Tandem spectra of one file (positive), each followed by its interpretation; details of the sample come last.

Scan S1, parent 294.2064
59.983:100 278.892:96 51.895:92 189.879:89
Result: Ion formula C17H28NO3+; adduct and structure open. This scan alone may not settle the call. Much of the strong signal is not assigned to this ion. tR 1280 s. Energy setting: 30.

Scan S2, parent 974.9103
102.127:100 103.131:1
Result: Tentative composition C62H120NO6+. tR 1279 s. Energy setting: 30.

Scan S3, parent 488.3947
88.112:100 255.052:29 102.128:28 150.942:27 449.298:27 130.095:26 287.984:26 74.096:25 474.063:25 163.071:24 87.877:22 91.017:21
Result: Fragments with one fitting formula: 102.128 C6H16N+, 88.112 C5H14N+, 74.096 C4H12N+. Tentative formulas, best first: C27H54NO6+ (score 0.24, explains 39%). tR 1279 s. Energy setting: 30.

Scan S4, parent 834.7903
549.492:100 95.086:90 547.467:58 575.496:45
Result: Tentative composition C53H104NO5+. tR 1278 s. Energy setting: 30.

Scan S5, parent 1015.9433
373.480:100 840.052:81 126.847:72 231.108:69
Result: Tentative composition C65H124NO6+. What was isolated is the M+1 isotope of that ion. tR 1280 s. Energy setting: 30.

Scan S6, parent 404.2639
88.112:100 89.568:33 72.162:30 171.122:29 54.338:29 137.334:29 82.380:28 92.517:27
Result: Tentative composition C20H38NO7+. This scan alone may not settle the call. Much of the strong signal is not assigned to this ion. tR 1280 s. Energy setting: 30.

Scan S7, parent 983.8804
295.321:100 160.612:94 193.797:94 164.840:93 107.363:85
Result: Tentative composition C63H116NO6+. What was isolated is the M+1 isotope of that ion. tR 1279 s. Energy setting: 30.

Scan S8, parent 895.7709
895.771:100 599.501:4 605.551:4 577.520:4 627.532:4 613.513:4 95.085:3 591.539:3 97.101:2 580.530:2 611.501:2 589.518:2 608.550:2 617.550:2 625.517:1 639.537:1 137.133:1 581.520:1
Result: Fragments with one fitting formula: 97.101 C7H13+, 95.085 C7H11+. tR 1277 s. Energy setting: 30.

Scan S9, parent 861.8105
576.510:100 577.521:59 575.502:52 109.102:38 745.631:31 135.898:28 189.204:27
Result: Tentative composition C55H106NO5+. tR 1278 s. Energy setting: 30.

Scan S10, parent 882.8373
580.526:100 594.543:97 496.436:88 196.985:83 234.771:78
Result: Tentative composition C55H110NO6+. What was isolated is the M+2 isotope of that ion. tR 1280 s. Energy setting: 30.

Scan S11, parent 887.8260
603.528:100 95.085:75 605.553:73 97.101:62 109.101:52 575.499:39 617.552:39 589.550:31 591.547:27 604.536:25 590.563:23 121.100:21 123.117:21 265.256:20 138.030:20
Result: Ion formula C57H108NO5+; adduct and structure open. What was isolated is the M+1 isotope of that ion. tR 1280 s. Energy setting: 30.

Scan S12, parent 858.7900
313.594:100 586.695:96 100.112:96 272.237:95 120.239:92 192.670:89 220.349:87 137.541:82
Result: Tentative composition C55H104NO5+. This ion alone may not settle the call. Much of the strong signal is not assigned to this ion. tR 1279 s. Energy setting: 30.

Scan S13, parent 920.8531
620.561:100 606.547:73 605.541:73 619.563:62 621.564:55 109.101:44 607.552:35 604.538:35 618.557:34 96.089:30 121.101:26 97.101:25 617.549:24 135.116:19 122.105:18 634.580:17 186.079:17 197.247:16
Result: Ion formula C58H112NO6+; adduct and structure open. Likely class: Glycerolipids. What was isolated is the M+2 isotope of that ion. tR 1278 s. Energy setting: 30.

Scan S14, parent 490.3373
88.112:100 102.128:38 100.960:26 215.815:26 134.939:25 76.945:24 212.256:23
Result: Fragments with one fitting formula: 102.128 C6H16N+, 88.112 C5H14N+. Tentative formulas, best first: C25H48NO8+ (score 0.12, explains 39%). tR 1279 s. Energy setting: 30.

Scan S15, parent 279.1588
149.023:100[C8H5O3+ (C8H18O lost)] 52.230:4 56.343:4 117.363:4 145.812:4
Result: Ion C16H23O4+, likely [M+H]+ of C16H22O4; structure open. Likely class: Benzene and substituted derivatives. This scan alone may not settle the call. tR 1279 s. Energy setting: 30.
Possible structures for C16H22O4 [M+H]+ (probability): 23% Dibutyl phthalate, CCCCOC(=O)c1ccccc1C(=O)OCCCC | 15% Diisobutyl phthalate, CC(C)COC(=O)c1ccccc1C(=O)OCC(C)C | 4% MEHP, CCCCC(CC)COC(=O)c1ccccc1C(=O)O | 4% Octyl hydrogen phthalate, CCCCCCCCOC(=O)c1ccccc1C(=O)O | 54% something else

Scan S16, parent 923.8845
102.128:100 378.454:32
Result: Tentative composition C58H116NO6+. What was isolated is the M+1 isotope of that ion. tR 1277 s. Energy setting: 30.

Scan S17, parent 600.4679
133.086:100[C6H13O3+] 89.059:68[C4H9O2+] 177.113:20 357.736:11 544.669:11 307.271:11 65.999:10 343.769:9
Result: [M+NH4]+ of C30H62O10; a weak lead is Polidocanol, CCCCCCCCCCCCOCCOCCOCCOCCOCCOCCOCCOCCOCCO or something close to it. This scan alone may not settle the call. tR 1278 s. Energy setting: 30.
Possible structures for C30H62O10 [M+NH4]+ (probability): 26% Polidocanol, CCCCCCCCCCCCOCCOCCOCCOCCOCCOCCOCCOCCOCCO | 4% CCCCCCCOCCOCCOCCOCCOCCOCCOCCOCCOCCOCCCCC | 4% CCCCCCOCCOCCOCCOCCOCCOCCOCCOCCOCCOCCCCCC | 66% something else

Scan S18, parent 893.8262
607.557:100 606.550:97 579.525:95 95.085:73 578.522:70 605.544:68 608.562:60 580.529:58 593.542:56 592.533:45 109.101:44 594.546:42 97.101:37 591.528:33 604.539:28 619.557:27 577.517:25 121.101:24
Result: Ion formula C55H109N2O6+; adduct and structure open. This ion alone may not settle the call. tR 1279 s. Energy setting: 30.

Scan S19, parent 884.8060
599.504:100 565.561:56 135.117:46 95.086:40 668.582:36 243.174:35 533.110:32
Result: Tentative composition C57H106NO5+. This scan alone may not settle the call. tR 1277 s. Energy setting: 30.

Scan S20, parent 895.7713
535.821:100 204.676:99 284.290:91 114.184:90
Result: Ion formula C56H104NaO6+; adduct and structure open. This scan alone may not settle the call. Much of the strong signal is not assigned to this ion. tR 1280 s. Energy setting: 30.

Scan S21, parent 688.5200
133.086:100[C6H13O3+] 89.060:62[C4H9O2+] 177.113:28 601.029:18 230.281:15 504.429:15 325.323:15 459.034:15 341.863:14
Result: Ion C34H74NO12+, likely [M+NH4]+ of C34H70O12; structure open. This scan alone may not settle the call. tR 1280 s. Energy setting: 30.
Possible structures for C34H70O12 [M+NH4]+ (probability): 28% CCCCCCCCCCCCOCCOCCOCCOCCOCCOCCOCCOCCOCCOCCOCCO | 7% CCCCCCCOCCOCCOCCOCCOCCOCCOCCOCCOCCOCCOCCOCCCCC | 3% CCCCCCCCCOCCOCCOCCOCCOCCOCCOCCOCCOCCOCCOCCOCCC | 62% something else

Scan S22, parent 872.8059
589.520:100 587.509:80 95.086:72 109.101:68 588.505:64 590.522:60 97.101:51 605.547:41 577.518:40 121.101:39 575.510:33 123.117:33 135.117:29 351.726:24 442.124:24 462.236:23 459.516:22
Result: Ion formula C56H106NO5+; adduct and structure open. This scan alone may not settle the call. tR 1280 s. Energy setting: 30.

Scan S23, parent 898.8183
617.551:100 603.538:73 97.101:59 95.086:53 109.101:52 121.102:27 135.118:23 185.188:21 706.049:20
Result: Fragments with one fitting formula: 109.101 C8H13+, 97.101 C7H13+, 95.086 C7H11+. tR 1277 s. Energy setting: 30.

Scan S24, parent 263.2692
132.138:100[C7H18NO+ (C7H17NO lost)] 146.154:19[C8H20NO+ (C6H15NO lost)] 180.335:7
Result: Tentative composition C14H35N2O2+. This scan alone may not settle the call. tR 1278 s. Energy setting: 30.

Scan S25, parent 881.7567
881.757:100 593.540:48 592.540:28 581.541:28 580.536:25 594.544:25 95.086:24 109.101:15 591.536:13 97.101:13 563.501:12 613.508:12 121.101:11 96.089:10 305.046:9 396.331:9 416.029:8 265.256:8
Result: Tentative composition C55H102NaO6+. tR 1277 s. Energy setting: 30.

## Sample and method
Species: Caenorhabditis elegans
MS platform: Thermo Orbitrap ID-X Tribrid
Study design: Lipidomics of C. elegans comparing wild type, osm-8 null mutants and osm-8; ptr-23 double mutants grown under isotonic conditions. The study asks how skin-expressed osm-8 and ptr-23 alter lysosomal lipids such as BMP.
Sample: method: positive mode lipidomics, C18; time: day 1 adult; genotype: osm-8(dr170) mutant; medium: NGM plates with OP50, 51 mM NaCl; material: whole worms (day 1 adults)
Study: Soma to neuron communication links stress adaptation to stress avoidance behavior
